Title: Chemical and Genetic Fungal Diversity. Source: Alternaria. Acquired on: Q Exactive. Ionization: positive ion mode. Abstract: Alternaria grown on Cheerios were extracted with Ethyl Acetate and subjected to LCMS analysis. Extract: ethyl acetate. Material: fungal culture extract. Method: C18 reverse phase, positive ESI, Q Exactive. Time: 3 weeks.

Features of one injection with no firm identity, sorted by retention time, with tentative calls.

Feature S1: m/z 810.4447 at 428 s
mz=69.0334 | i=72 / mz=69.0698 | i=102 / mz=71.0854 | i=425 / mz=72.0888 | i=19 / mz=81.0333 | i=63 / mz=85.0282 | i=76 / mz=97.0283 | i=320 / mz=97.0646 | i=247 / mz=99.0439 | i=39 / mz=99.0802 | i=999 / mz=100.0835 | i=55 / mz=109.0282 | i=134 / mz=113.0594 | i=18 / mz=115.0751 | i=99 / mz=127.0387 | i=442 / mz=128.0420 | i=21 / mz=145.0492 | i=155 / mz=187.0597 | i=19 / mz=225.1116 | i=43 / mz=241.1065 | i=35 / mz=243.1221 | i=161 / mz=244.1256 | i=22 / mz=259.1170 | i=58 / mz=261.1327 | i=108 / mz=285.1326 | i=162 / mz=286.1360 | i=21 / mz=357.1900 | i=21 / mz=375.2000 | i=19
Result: Likely formula C38H64O17 ([M+NH4]+, ion C38H68NO17+). Likely class: Saccharolipids. Confidence 0.81.
Assigned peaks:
69.0334: C4H5O+
69.0698: C5H9+
71.0854: C5H11+
81.0333: C5H5O+
85.0282: C4H5O2+
97.0283: C5H5O2+
97.0646: C6H9O+
99.0802: C6H11O+
109.0282: C6H5O2+
115.0751: C6H11O2+
127.0387: C6H7O3+
145.0492: C6H9O4+
225.1116: C12H17O4+
243.1221: C12H19O5+
259.1170: C12H19O6+
261.1327: C12H21O6+
285.1326: C14H21O6+

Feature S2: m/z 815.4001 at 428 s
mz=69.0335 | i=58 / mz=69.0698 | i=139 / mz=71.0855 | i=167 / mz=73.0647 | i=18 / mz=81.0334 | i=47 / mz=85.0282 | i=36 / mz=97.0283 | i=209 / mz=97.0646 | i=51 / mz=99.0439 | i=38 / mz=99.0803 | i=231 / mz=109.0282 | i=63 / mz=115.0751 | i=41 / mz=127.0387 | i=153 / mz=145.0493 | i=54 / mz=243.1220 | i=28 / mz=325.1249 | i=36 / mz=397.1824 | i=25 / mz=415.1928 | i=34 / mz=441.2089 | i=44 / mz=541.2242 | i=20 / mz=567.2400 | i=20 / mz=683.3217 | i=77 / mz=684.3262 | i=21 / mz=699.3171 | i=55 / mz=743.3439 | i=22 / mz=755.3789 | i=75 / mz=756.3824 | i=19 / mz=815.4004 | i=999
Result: Likely formula C38H64O17 ([M+Na]+, ion C38H64NaO17+). Another ion of the same compound would help confirm this. Confidence 0.75.
Assigned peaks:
69.0335: C4H5O+
69.0698: C5H9+
71.0855: C5H11+
73.0647: C4H9O+
81.0334: C5H5O+
85.0282: C4H5O2+
97.0283: C5H5O2+
97.0646: C6H9O+
99.0439: C5H7O2+
99.0803: C6H11O+
109.0282: C6H5O2+
115.0751: C6H11O2+
127.0387: C6H7O3+
145.0493: C6H9O4+
243.1220: C12H19O5+
325.1249: C14H22NaO7+
397.1824: C18H30NaO8+
415.1928: C18H32NaO9+
441.2089: C20H34NaO9+
541.2242: C24H38NaO12+
567.2400: C26H40NaO12+
683.3217: C32H52NaO14+
699.3171: C32H52NaO15+
743.3439: C34H56NaO16+
755.3789: C36H60NaO15+
815.4004: C38H64NaO17+ precursor

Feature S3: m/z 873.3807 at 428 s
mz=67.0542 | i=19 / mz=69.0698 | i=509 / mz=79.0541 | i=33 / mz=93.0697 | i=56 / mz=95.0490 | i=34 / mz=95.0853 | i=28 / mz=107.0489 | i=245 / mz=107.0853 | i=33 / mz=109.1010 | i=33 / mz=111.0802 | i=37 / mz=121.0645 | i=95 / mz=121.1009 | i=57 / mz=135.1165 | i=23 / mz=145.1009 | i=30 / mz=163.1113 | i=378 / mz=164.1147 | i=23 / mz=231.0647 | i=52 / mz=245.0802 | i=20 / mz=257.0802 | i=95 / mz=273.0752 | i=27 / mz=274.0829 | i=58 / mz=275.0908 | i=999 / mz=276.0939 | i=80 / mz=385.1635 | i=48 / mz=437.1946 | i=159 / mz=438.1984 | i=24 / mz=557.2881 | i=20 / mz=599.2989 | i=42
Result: Low-mass fragments fit 163.1113 C11H15O+, 121.1009 C9H13+, 121.0645 C8H9O+, 107.0489 C7H7O+, 93.0697 C7H9+, 69.0698 C5H9+.

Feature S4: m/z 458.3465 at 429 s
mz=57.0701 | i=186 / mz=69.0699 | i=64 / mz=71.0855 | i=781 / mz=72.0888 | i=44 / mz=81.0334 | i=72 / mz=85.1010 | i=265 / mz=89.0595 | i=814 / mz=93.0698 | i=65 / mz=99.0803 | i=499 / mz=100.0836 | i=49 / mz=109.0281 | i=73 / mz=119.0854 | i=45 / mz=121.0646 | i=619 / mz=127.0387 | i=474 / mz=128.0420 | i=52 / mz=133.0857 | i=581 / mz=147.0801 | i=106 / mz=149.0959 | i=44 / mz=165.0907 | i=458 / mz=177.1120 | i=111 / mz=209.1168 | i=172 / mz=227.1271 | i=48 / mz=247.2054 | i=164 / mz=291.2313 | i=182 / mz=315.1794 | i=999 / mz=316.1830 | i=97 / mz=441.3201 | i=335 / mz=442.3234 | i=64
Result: [M+NH4]+ of C25H44O6; a weak lead is CCCCCCC(C)(C)c1ccc(OCCOCCOCCOCCOCCO)cc1 or something close to it. Confidence 0.50.
Assigned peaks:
57.0701: C4H9+
69.0699: C5H9+
71.0855: C5H11+
81.0334: C5H5O+
85.1010: C6H13+
93.0698: C7H9+
99.0803: C6H11O+
109.0281: C6H5O2+
119.0854: C9H11+
121.0646: C8H9O+
127.0387: C6H7O3+
147.0801: C10H11O+
149.0959: C10H13O+
165.0907: C10H13O2+
209.1168: C12H17O3+
227.1271: C12H19O4+
247.2054: C17H27O+
315.1794: C16H27O6+
441.3201: C25H45O6+

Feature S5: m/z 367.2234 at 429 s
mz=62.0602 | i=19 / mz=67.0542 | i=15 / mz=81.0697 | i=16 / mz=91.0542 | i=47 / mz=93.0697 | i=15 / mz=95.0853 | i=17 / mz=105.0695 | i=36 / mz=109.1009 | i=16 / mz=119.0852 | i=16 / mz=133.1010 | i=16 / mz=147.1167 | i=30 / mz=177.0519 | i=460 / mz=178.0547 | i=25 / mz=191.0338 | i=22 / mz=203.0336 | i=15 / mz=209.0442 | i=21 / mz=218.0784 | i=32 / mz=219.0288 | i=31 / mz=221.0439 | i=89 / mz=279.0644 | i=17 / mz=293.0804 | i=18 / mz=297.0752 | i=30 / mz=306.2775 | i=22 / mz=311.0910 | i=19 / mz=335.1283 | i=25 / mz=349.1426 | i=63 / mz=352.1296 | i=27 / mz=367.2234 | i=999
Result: Likely formula C22H32O3 ([M+Na]+, ion C22H32NaO3+). Confidence 0.72.
Candidates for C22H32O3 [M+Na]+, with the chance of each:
7-dodecoxy-4-methylchromen-2-one, CCCCCCCCCCCCOc1ccc2c(C)cc(=O)oc2c1, p=0.35
Testosterone propionate, CCC(=O)OC1CCC2C3CCC4=CC(=O)CCC4(C)C3CCC12C, p=0.07
none of these, p=0.58
Assigned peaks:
91.0542: C7H7+
105.0695: C8H9+
147.1167: C11H15+
177.0519: C8H10NaO3+
367.2234: C22H32NaO3+ precursor

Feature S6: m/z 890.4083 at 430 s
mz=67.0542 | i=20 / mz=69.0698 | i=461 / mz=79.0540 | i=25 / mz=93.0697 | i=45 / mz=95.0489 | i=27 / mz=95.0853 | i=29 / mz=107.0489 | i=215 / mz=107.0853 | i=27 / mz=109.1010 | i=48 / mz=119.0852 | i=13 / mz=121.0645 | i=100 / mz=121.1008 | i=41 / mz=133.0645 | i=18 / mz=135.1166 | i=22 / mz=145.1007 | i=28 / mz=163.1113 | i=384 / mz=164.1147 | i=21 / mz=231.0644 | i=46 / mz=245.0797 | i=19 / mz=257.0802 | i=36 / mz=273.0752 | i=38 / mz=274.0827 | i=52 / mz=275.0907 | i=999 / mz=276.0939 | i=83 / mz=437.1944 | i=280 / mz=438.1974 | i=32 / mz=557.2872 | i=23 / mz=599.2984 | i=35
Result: Low-mass fragments fit 163.1113 C11H15O+, 121.0645 C8H9O+, 107.0489 C7H7O+, 69.0698 C5H9+.

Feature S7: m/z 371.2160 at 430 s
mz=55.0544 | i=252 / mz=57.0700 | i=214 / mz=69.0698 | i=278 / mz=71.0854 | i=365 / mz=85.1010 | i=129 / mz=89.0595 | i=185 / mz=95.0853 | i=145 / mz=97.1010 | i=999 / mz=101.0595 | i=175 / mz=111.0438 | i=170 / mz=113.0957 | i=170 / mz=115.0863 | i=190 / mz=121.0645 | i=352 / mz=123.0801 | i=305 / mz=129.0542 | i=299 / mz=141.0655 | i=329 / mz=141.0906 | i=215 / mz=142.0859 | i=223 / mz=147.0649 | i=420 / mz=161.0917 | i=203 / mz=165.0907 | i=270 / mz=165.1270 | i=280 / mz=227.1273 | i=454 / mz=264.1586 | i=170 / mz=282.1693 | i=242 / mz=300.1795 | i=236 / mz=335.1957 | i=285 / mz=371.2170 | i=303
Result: Best ion formula, uncertain: C18H31N2O6+. Another ion of the same compound would help confirm this. Confidence 0.58.
Assigned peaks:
55.0544: C4H7+
57.0700: C4H9+
69.0698: C5H9+
71.0854: C5H11+
85.1010: C6H13+
89.0595: C4H9O2+
95.0853: C7H11+
97.1010: C7H13+
101.0595: C5H9O2+
111.0438: C6H7O2+
113.0957: C7H13O+
115.0863: C5H11N2O+
121.0645: C8H9O+
123.0801: C8H11O+
129.0542: C6H9O3+
141.0655: C6H9N2O2+
141.0906: C8H13O2+
142.0859: C7H12NO2+
147.0649: C6H11O4+
161.0917: C6H13N2O3+
165.0907: C10H13O2+
165.1270: C11H17O+
227.1273: C12H19O4+
264.1586: C15H22NO3+
282.1693: C15H24NO4+
300.1795: C15H26NO5+
335.1957: C18H27N2O4+
371.2170: C18H31N2O6+ precursor

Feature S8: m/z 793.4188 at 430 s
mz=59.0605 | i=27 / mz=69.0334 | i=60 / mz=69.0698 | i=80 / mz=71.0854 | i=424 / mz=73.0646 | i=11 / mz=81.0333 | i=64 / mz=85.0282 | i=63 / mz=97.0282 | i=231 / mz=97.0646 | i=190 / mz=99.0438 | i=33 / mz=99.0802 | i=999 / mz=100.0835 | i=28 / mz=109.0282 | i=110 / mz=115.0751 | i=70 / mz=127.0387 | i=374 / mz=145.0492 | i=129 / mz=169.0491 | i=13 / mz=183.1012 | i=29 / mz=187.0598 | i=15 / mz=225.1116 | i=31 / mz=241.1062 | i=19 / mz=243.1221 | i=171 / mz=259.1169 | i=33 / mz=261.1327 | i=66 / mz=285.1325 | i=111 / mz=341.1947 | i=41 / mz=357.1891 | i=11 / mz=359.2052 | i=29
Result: Best ion formula, uncertain: C38H65O17+. Another ion of the same compound would help confirm this. Confidence 0.77.
Assigned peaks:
69.0334: C4H5O+
69.0698: C5H9+
71.0854: C5H11+
81.0333: C5H5O+
85.0282: C4H5O2+
97.0282: C5H5O2+
97.0646: C6H9O+
99.0802: C6H11O+
109.0282: C6H5O2+
115.0751: C6H11O2+
127.0387: C6H7O3+
145.0492: C6H9O4+
243.1221: C12H19O5+
261.1327: C12H21O6+
285.1325: C14H21O6+
341.1947: C18H29O6+

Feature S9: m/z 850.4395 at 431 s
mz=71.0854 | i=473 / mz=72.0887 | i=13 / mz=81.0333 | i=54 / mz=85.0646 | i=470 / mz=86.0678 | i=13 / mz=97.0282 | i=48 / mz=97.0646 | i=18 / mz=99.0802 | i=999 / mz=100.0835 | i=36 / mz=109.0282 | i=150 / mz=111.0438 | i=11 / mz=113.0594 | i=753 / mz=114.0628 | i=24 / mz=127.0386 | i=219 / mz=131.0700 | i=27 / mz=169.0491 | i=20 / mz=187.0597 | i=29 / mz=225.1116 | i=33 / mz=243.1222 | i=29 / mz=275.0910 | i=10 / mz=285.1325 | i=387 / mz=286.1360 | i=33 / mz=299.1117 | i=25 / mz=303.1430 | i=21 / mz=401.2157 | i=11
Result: Best ion formula, uncertain: C40H68NO18+. Another ion of the same compound would help confirm this. Confidence 0.74.
Assigned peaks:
71.0854: C5H11+
81.0333: C5H5O+
85.0646: C5H9O+
97.0282: C5H5O2+
99.0802: C6H11O+
109.0282: C6H5O2+
113.0594: C6H9O2+
127.0386: C6H7O3+
285.1325: C14H21O6+

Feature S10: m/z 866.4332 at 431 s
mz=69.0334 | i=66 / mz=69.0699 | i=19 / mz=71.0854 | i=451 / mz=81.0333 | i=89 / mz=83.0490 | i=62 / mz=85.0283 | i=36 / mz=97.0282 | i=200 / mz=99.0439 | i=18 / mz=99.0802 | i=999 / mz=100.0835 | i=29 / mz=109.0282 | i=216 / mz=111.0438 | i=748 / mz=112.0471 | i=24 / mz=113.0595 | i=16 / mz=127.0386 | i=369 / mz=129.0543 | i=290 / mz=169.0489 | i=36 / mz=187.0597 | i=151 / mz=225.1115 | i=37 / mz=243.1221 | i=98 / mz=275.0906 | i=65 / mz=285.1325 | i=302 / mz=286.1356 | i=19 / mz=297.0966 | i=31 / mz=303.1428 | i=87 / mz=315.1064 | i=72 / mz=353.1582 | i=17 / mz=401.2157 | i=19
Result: Low-mass fragments fit 129.0543 C6H9O3+, 127.0386 C6H7O3+, 111.0438 C6H7O2+, 109.0282 C6H5O2+, 99.0802 C6H11O+, 97.0282 C5H5O2+, 83.0490 C5H7O+, 81.0333 C5H5O+, 71.0854 C5H11+, 69.0334 C4H5O+.

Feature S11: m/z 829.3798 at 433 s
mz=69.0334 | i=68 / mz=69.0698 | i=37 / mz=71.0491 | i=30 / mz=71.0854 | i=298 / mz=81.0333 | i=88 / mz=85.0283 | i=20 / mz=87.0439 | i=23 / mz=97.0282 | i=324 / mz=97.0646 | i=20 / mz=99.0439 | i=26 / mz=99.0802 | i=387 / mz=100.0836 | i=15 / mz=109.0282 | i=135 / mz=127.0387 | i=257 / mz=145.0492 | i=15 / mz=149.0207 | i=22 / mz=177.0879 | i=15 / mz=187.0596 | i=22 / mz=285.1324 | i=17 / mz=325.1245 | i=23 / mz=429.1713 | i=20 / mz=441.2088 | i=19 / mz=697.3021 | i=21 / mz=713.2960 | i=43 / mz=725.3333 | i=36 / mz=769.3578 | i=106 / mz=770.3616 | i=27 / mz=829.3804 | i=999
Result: Best ion formula, uncertain: C38H62NaO18+. Confidence 0.63.
Assigned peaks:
69.0334: C4H5O+
69.0698: C5H9+
71.0491: C4H7O+
71.0854: C5H11+
81.0333: C5H5O+
85.0283: C4H5O2+
87.0439: C4H7O2+
97.0282: C5H5O2+
97.0646: C6H9O+
99.0439: C5H7O2+
99.0802: C6H11O+
109.0282: C6H5O2+
127.0387: C6H7O3+
149.0207: C6H6NaO3+
187.0596: C8H11O5+
285.1324: C14H21O6+
325.1245: C14H22NaO7+
429.1713: C18H30NaO10+
441.2088: C20H34NaO9+
697.3021: C32H50NaO15+
713.2960: C32H50NaO16+
725.3333: C34H54NaO15+
769.3578: C36H58NaO16+
829.3804: C38H62NaO18+ precursor

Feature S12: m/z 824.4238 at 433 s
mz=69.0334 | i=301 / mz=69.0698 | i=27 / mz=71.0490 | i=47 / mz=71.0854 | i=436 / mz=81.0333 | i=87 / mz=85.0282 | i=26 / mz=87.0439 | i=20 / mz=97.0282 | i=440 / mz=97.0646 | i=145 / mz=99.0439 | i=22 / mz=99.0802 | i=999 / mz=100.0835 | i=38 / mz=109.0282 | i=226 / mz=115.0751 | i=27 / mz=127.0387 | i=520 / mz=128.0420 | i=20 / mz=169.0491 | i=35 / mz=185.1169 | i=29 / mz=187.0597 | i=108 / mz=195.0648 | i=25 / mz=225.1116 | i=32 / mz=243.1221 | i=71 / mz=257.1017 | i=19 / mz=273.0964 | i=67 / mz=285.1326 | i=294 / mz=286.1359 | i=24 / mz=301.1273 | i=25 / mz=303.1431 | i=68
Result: Best ion formula, uncertain: C38H66NO18+. Confidence 0.51.
Assigned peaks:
69.0334: C4H5O+
71.0490: C4H7O+
71.0854: C5H11+
81.0333: C5H5O+
97.0282: C5H5O2+
97.0646: C6H9O+
99.0802: C6H11O+
109.0282: C6H5O2+
127.0387: C6H7O3+
187.0597: C8H11O5+
243.1221: C12H19O5+
273.0964: C12H17O7+
285.1326: C14H21O6+
303.1431: C14H23O7+

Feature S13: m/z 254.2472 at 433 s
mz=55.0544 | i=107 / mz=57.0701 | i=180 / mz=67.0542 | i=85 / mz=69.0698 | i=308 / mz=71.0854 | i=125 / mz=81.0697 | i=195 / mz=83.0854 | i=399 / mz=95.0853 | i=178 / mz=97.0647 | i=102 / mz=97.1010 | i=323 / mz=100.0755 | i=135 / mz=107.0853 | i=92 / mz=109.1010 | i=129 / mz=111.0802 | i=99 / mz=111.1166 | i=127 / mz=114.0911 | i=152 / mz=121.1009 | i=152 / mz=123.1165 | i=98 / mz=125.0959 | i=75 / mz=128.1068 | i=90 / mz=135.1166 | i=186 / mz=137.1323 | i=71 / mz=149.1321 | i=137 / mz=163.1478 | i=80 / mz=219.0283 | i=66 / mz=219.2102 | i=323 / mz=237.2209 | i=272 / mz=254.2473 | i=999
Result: Likely formula C16H31NO ([M+H]+, ion C16H32NO+). Confidence 0.75.
Assigned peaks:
55.0544: C4H7+
57.0701: C4H9+
67.0542: C5H7+
69.0698: C5H9+
71.0854: C5H11+
81.0697: C6H9+
83.0854: C6H11+
95.0853: C7H11+
97.0647: C6H9O+
97.1010: C7H13+
100.0755: C5H10NO+
107.0853: C8H11+
109.1010: C8H13+
111.0802: C7H11O+
111.1166: C8H15+
114.0911: C6H12NO+
121.1009: C9H13+
123.1165: C9H15+
125.0959: C8H13O+
128.1068: C7H14NO+
135.1166: C10H15+
137.1323: C10H17+
219.2102: C16H27+
237.2209: C16H29O+
254.2473: C16H32NO+ precursor

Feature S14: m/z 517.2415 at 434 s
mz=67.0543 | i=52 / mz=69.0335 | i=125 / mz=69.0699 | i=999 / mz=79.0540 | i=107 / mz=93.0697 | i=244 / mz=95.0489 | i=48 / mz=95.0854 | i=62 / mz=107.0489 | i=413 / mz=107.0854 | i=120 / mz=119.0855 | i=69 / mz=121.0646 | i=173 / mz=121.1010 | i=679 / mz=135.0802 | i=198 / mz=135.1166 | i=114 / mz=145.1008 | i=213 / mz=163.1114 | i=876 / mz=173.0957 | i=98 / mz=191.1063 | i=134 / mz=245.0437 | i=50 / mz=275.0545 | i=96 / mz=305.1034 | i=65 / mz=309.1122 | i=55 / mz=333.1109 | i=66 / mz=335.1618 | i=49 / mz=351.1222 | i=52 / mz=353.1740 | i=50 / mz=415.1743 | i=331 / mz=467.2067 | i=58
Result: Likely formula C28H36O9 ([M+H]+, ion C28H37O9+). Confidence 0.78.
Assigned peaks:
67.0543: C5H7+
69.0335: C4H5O+
69.0699: C5H9+
79.0540: C6H7+
93.0697: C7H9+
95.0489: C6H7O+
95.0854: C7H11+
107.0489: C7H7O+
107.0854: C8H11+
119.0855: C9H11+
121.0646: C8H9O+
121.1010: C9H13+
135.0802: C9H11O+
135.1166: C10H15+
145.1008: C11H13+
163.1114: C11H15O+
173.0957: C12H13O+
191.1063: C12H15O2+
245.0437: C13H9O5+
275.0545: C14H11O6+
309.1122: C19H17O4+
353.1740: C22H25O4+
415.1743: C23H27O7+
467.2067: C27H31O7+

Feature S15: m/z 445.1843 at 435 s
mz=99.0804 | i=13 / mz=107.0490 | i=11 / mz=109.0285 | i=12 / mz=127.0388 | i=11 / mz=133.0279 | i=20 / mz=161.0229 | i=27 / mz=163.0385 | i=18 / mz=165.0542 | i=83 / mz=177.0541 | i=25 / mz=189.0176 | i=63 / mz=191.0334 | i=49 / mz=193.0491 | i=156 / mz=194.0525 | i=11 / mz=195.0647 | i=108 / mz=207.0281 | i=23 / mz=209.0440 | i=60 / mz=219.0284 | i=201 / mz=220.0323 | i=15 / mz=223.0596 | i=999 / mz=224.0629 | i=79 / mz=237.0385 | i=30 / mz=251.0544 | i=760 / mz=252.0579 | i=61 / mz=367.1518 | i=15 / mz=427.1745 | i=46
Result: Likely formula C24H28O8 ([M+H]+, ion C24H29O8+). Confidence 0.87.
Assigned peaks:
165.0542: C9H9O3+
191.0334: C10H7O4+
193.0491: C10H9O4+
195.0647: C10H11O4+
209.0440: C10H9O5+
219.0284: C11H7O5+
223.0596: C11H11O5+
251.0544: C12H11O6+
427.1745: C24H27O7+

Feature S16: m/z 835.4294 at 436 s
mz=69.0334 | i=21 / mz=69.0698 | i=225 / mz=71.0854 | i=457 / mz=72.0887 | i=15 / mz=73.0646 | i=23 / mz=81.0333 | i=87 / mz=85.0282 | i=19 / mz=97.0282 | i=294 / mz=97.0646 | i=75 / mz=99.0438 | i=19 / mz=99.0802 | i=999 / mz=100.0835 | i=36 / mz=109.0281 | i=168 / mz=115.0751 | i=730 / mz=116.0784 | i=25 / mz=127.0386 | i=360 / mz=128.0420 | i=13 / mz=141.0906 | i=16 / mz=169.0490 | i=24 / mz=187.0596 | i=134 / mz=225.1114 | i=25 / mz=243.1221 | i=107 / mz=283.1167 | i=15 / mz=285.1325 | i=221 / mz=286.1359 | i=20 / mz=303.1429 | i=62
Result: Best ion formula, uncertain: C40H67O18+. Confidence 0.75.
Assigned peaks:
69.0698: C5H9+
71.0854: C5H11+
81.0333: C5H5O+
97.0282: C5H5O2+
97.0646: C6H9O+
99.0802: C6H11O+
109.0281: C6H5O2+
115.0751: C6H11O2+
127.0386: C6H7O3+
187.0596: C8H11O5+
243.1221: C12H19O5+
285.1325: C14H21O6+
303.1429: C14H23O7+

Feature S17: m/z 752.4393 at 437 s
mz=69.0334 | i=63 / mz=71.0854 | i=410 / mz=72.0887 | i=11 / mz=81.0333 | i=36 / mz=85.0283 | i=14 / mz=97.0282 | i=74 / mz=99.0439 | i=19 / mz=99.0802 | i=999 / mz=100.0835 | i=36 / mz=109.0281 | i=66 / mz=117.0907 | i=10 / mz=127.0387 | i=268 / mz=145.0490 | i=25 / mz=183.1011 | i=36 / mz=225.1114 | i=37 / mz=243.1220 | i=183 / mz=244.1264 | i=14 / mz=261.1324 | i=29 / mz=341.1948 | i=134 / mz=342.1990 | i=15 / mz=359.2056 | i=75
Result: Best ion formula, uncertain: C36H66NO15+. Confidence 0.61.
Assigned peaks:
69.0334: C4H5O+
71.0854: C5H11+
97.0282: C5H5O2+
99.0802: C6H11O+
109.0281: C6H5O2+
127.0387: C6H7O3+
243.1220: C12H19O5+
341.1948: C18H29O6+
359.2056: C18H31O7+

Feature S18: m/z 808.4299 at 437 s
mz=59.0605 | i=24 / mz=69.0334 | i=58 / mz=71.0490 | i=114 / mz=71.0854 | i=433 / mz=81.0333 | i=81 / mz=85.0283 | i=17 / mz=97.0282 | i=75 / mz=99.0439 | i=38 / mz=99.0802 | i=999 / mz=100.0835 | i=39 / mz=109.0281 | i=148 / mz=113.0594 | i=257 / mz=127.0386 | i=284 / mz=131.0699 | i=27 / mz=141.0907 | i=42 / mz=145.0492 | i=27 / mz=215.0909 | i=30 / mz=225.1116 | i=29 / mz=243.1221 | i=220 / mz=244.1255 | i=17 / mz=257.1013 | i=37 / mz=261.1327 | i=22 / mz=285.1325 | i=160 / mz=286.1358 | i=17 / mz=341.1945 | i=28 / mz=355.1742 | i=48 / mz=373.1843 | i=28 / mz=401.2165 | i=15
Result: Likely formula C38H62O17 ([M+NH4]+, ion C38H66NO17+). Confidence 0.76.
Assigned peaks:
69.0334: C4H5O+
71.0490: C4H7O+
71.0854: C5H11+
81.0333: C5H5O+
97.0282: C5H5O2+
99.0802: C6H11O+
109.0281: C6H5O2+
113.0594: C6H9O2+
127.0386: C6H7O3+
141.0907: C8H13O2+
243.1221: C12H19O5+
285.1325: C14H21O6+
355.1742: C18H27O7+

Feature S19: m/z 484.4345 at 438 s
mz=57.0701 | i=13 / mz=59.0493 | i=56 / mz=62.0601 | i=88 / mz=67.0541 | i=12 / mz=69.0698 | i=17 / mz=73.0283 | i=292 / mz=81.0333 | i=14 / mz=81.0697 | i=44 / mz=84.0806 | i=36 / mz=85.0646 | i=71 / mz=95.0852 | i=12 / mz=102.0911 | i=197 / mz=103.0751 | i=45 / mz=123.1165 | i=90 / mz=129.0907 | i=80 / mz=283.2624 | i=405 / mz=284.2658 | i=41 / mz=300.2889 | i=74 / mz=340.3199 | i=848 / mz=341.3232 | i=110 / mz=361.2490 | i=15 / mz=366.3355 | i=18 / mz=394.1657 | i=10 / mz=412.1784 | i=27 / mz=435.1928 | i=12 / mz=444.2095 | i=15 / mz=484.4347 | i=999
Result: Best ion formula, uncertain: C29H58NO4+. Confidence 0.88.
Assigned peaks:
59.0493: C3H7O+
62.0601: C2H8NO+
73.0283: C3H5O2+
81.0697: C6H9+
84.0806: C5H10N+
85.0646: C5H9O+
102.0911: C5H12NO+
103.0751: C5H11O2+
123.1165: C9H15+
129.0907: C7H13O2+
283.2624: C18H35O2+
300.2889: C18H38NO2+
340.3199: C21H42NO2+
484.4347: C29H58NO4+ precursor
